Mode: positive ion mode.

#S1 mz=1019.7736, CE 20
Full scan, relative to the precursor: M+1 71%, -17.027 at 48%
306.2788 100 C20H36NO+
599.5008 95
600.5070 39
307.2839 22
597.4853 13
601.5052 8
308.2953 6 C20H38NO+
1002.7590 5
1003.7531 4
306.2386 3
601.5405 3
602.5104 3
304.2676 2
Interpretation: Likely formula C59H104NO9P ([M+NH4]+, ion C59H108N2O9P+). Class: Glycerophospholipids. (p = 0.95). RT 5.7 min.
Possible structures for C59H104NO9P [M+NH4]+ (probability): CCCCCC=CCC=CCCCCCCCC(=O)NCCOP(=O)(O)OCC(COC(=O)CCCCCCCC=CCC=CCCCCC)OC(=O)CCCCCCCC=CCC=CCCCCC 30% | CCCC=CCC=CCCCCCCCC(=O)OCC(COP(=O)(O)OCCNC(=O)CCCCCCCC=CCC=CCCCCC)OC(=O)CCCCCCCCCC=CCC=CCCCCC 3% | CCCCCC=CCC=CCC=CCCCCCCC(=O)OCC(COP(=O)(O)OCCNC(=O)CCCCCCCC=CCC=CCCCCC)OC(=O)CCCCC=CCCCCCCCCC 3% | none of these 64%

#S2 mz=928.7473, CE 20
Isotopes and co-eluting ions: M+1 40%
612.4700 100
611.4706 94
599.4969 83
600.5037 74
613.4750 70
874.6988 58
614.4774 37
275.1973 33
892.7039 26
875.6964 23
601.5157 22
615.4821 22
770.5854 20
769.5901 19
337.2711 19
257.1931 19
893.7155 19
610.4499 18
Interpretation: Ion formula C57H100NO8+; adduct and structure open. What was isolated is the M+2 isotope of that ion. RT 5.8 min.

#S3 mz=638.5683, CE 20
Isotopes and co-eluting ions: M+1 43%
603.5329 100 C39H71O4+ (H2O + NH3 lost)
604.5240 40
341.3085 28 C24H39N+•
337.2719 21 C21H37O3+
605.5391 11
605.6077 8
604.5652 7
109.1045 6
342.3035 6
123.1158 5
119.0859 5 C9H11+
263.2431 4
137.1361 3
337.2950 3
339.2952 3
623.6063 2
151.1522 2
107.0878 2
Interpretation: Ion formula C39H76NO5+; adduct and structure open. Class: Glycerolipids. This scan alone may not settle the call. (p = 0.98). RT 5.8 min.

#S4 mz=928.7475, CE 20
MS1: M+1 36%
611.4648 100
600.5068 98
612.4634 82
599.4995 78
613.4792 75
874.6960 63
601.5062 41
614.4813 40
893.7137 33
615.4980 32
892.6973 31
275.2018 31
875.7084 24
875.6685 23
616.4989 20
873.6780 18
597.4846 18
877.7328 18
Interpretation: Ion formula C57H100NO8+; adduct and structure open. Class: Glycerolipids. What was isolated is the M+2 isotope of that ion. (p = 0.97). RT 5.8 min.

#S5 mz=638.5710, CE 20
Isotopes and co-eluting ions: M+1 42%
339.2886 100 C21H39O3+
603.5273 61
604.5403 33 C39H72O4+•
341.3040 21 C21H41O3+
337.2816 18
340.2888 13
340.3035 12
149.1332 9 C11H17+
109.1048 9
163.1523 6
265.2471 6
121.1047 6
343.3082 5
152.1664 3
103.0773 3
123.1198 3
153.1367 2
113.0984 2
Interpretation: Ion formula probably C39H76NO5+. RT 5.7 min.

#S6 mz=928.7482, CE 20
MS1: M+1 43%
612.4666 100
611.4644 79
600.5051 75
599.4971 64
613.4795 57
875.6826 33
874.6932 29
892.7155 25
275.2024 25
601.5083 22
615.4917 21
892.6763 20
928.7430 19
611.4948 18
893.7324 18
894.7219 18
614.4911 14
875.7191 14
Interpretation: Ion formula C57H100NO8+; adduct and structure open. What was isolated is the M+2 isotope of that ion. RT 5.7 min.

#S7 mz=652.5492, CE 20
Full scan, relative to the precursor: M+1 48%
379.2827 100 C23H39O4+
355.2869 53 C24H37NO+•
575.4998 28
380.2842 19
263.2391 11
356.2892 8
576.4953 6 C36H66NO4+ (C3H8O2 lost)
163.1518 4
381.2900 4
109.0998 4
123.1136 3
147.1230 3
121.1012 3
135.1189 3
121.1077 2
356.2678 2
245.2262 2
357.2847 2
Interpretation: Ion formula probably C39H74NO6+. This scan alone may not settle the call. (p = 0.85). RT 5.7 min.

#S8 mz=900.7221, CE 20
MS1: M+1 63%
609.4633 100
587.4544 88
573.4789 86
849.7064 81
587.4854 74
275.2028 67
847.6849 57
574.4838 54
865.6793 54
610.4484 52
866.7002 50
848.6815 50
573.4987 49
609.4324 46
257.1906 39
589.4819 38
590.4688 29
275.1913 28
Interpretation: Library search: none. No confident formula. RT 5.7 min.

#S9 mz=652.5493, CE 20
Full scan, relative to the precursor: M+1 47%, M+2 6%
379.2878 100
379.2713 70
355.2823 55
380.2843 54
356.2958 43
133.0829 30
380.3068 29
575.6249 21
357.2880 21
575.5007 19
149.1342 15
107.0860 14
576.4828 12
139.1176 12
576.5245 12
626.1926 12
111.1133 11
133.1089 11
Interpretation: Ion formula probably C39H74NO6+. RT 5.8 min.

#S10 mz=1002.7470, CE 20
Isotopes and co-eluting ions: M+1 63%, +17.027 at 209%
306.2810 100 C20H36NO+
599.5022 65 C39H67O4+
600.5056 27
306.2672 24
307.2853 16
307.2699 11
601.5129 9
573.4916 6
597.4746 4
910.7336 3
263.2287 2
599.4382 2
308.2821 2
Interpretation: Likely formula C59H104NO9P ([M+H]+, ion C59H105NO9P+). Class: Glycerophospholipids. (p = 0.91). RT 5.7 min.
Possible structures for C59H104NO9P [M+H]+ (probability): CCCCCC=CCC=CCCCCCCCC(=O)NCCOP(=O)(O)OCC(COC(=O)CCCCCCCC=CCC=CCCCCC)OC(=O)CCCCCCCC=CCC=CCCCCC 30% | CCCC=CCC=CCCCCCCCC(=O)OCC(COP(=O)(O)OCCNC(=O)CCCCCCCC=CCC=CCCCCC)OC(=O)CCCCCCCCCC=CCC=CCCCCC 6% | none of these 64%

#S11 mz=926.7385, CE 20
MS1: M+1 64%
611.4638 100 C39H63O5+
599.4995 76
275.1966 48
612.4661 46
891.7057 33 C57H95O7+ (H2O + NH3 lost)
600.5048 29
873.6932 26 C57H93O6+ (2 H2O + NH3 lost)
892.7007 23 C56H94NO7+ (CH6O lost)
613.4721 19
893.7097 17 C56H95NO7+•
597.4833 16
926.7256 15
613.4985 14
875.6976 13 C56H93NO6+•
891.6735 12
337.2779 12 C24H35N+•
529.3928 11
614.4875 11 C39H66O5+•
Interpretation: Ion formula probably C57H100NO8+. Class: Glycerolipids. This scan alone may not settle the call. (p = 0.84). RT 5.7 min.

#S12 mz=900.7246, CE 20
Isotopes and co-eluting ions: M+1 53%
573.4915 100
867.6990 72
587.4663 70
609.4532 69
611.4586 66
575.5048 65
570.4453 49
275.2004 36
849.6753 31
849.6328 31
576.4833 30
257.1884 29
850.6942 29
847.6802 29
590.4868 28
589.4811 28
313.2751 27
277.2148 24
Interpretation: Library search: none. No confident formula. RT 5.8 min.

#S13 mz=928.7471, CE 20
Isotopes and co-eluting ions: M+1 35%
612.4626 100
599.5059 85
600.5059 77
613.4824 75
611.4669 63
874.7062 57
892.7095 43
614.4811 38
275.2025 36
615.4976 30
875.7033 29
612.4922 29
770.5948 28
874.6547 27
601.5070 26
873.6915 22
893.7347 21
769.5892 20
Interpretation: Ion formula C57H100NO8+; adduct and structure open. Class: Glycerolipids. What was isolated is the M+2 isotope of that ion. (p = 0.97). RT 5.8 min.

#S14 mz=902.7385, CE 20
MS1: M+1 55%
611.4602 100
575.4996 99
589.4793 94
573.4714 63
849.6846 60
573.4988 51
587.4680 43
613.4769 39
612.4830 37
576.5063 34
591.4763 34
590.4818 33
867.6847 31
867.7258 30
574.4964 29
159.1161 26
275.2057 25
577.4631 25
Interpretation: Ion formula C55H100NO8+; adduct and structure open. This scan alone may not settle the call. RT 5.8 min.

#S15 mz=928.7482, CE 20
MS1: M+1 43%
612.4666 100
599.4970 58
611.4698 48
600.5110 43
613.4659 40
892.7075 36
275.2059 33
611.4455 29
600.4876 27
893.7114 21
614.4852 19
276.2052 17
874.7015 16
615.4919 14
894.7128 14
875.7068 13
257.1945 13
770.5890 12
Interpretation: Ion formula C57H100NO8+; adduct and structure open. What was isolated is the M+2 isotope of that ion. RT 5.7 min.

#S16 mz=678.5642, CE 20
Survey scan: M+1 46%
379.2847 100 C23H39O4+
381.2967 95
601.5171 41 C39H69O4+ (C2H7NO2 lost)
382.3028 26
380.2877 24
109.1039 16
263.2367 15 C18H31O+
602.5138 13 C38H68NO4+ (C3H8O2 lost)
135.1125 8
265.2513 7 C18H33O+
121.1042 6
245.2296 6
107.0769 5
381.2524 5
123.1167 5 C9H15+
149.1326 4 C11H17+
661.5330 4
602.5389 4
Interpretation: Ion formula probably C41H76NO6+. RT 5.7 min.

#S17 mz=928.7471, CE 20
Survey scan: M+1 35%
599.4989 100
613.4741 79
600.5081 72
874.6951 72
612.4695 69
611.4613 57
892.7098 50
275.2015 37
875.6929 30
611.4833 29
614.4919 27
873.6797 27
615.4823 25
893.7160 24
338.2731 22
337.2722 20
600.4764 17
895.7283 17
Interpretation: Ion formula C57H100NO8+; adduct and structure open. What was isolated is the M+2 isotope of that ion. RT 5.8 min.

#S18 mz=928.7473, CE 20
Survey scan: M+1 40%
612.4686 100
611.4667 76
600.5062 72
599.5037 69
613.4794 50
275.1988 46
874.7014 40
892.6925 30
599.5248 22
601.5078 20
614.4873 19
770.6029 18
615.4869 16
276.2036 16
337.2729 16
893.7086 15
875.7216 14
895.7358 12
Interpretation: Ion formula C57H100NO8+; adduct and structure open. Class: Glycerolipids. What was isolated is the M+2 isotope of that ion. (p = 0.97). RT 5.8 min.

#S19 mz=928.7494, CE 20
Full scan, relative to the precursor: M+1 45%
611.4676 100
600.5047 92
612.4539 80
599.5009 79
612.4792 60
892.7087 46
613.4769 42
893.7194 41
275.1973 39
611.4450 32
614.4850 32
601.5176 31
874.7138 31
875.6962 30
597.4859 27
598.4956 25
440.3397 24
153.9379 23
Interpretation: Ion formula C57H100NO8+; adduct and structure open. What was isolated is the M+2 isotope of that ion. RT 5.7 min.

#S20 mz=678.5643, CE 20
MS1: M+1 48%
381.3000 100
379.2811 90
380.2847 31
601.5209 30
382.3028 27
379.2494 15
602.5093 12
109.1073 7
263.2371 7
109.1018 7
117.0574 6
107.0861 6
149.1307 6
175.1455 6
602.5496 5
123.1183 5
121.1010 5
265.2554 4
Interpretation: Ion formula C41H76NO6+; adduct and structure open. This scan alone may not settle the call. RT 5.8 min.

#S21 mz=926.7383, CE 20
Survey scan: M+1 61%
611.4672 100 C39H63O5+
599.5015 61 C39H67O4+
612.4702 41
600.5029 39
275.2008 34 C18H27O2+
613.4788 26
891.7101 26 C57H95O7+ (H2O + NH3 lost)
873.6955 20 C57H93O6+ (2 H2O + NH3 lost)
892.7081 18
926.7411 17 C57H100NO8+ (precursor)
874.6982 15
257.1918 12
769.5963 11 C48H81O7+
875.7013 11 C56H93NO6+•
609.4546 8 C39H61O5+
614.4785 8 C38H64NO5+
601.5064 8
276.2072 8
Interpretation: Ion formula probably C57H100NO8+. RT 5.7 min.

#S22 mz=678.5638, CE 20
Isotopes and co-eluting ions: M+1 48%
381.2999 100 C23H41O4+
379.2841 78 C23H39O4+
601.5165 30 C39H69O4+ (C2H7NO2 lost)
380.2871 23
382.3013 22
602.5185 11
263.2408 10
135.1182 7
678.5637 5 C41H76NO6+ (precursor)
603.5102 5
245.2256 5 C18H29+
109.1009 5 C8H13+
163.1459 5
111.1195 4
149.1345 4
121.1042 4
247.2480 4
117.0549 4
Interpretation: Ion formula probably C41H76NO6+. RT 5.8 min.

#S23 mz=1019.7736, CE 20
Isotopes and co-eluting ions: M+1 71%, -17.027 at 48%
306.2794 100 C20H36NO+
599.5005 88
600.5029 40
307.2848 18
601.5135 10
599.4349 6 C36H60N2O3P+
308.2985 6
1002.7341 4
119.0793 3
597.4894 3
304.2698 3
Interpretation: Likely formula C59H104NO9P ([M+NH4]+, ion C59H108N2O9P+). Class: Glycerophospholipids. (p = 0.95). RT 5.7 min.
Possible structures for C59H104NO9P [M+NH4]+ (probability): CCCCCC=CCC=CCCCCCCCC(=O)NCCOP(=O)(O)OCC(COC(=O)CCCCCCCC=CCC=CCCCCC)OC(=O)CCCCCCCC=CCC=CCCCCC 30% | CCCC=CCC=CCCCCCCCC(=O)OCC(COP(=O)(O)OCCNC(=O)CCCCCCCC=CCC=CCCCCC)OC(=O)CCCCCCCCCC=CCC=CCCCCC 3% | CCCCCC=CCC=CCC=CCCCCCCC(=O)OCC(COP(=O)(O)OCCNC(=O)CCCCCCCC=CCC=CCCCCC)OC(=O)CCCCC=CCCCCCCCCC 3% | none of these 64%

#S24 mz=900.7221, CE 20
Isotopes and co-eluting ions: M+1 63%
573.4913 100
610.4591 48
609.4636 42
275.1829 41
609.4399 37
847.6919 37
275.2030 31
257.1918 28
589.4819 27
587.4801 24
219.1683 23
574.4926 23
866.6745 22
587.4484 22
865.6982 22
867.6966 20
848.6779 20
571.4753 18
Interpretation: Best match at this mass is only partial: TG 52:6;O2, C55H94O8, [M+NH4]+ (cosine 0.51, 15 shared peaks). No confident formula. RT 5.8 min.

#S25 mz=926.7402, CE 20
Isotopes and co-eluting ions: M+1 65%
599.4991 100
611.4648 98 C39H63O5+
873.6779 53
613.4818 49 C39H65O5+
612.4699 45
275.1996 41 C18H27O2+
873.7031 37 C53H95NO8+•
891.7053 35 C57H95O7+ (H2O + NH3 lost)
874.6945 33 C56H92NO6+ (CH8O2 lost)
600.4952 33
892.7050 31 C56H94NO7+ (CH6O lost)
257.1909 18 C18H25O+
926.7380 18 C57H100NO8+ (precursor)
337.2726 18 C21H37O3+
600.5225 17 C35H70NO6+
893.7114 16 C56H95NO7+•
615.4773 16
609.4535 14 C39H61O5+
Interpretation: Ion formula C57H100NO8+; adduct and structure open. Class: Glycerolipids. (p = 0.99). RT 5.8 min.

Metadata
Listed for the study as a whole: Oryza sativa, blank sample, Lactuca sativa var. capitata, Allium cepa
Acquired on: Waters Xevo G2 Q-Tof
Run details: biomaterial provider: NARO Genebank; bio material: MAFF:JP27603; tissue: seed; cultivar: Masshokutou; organism: Glycine max
Study: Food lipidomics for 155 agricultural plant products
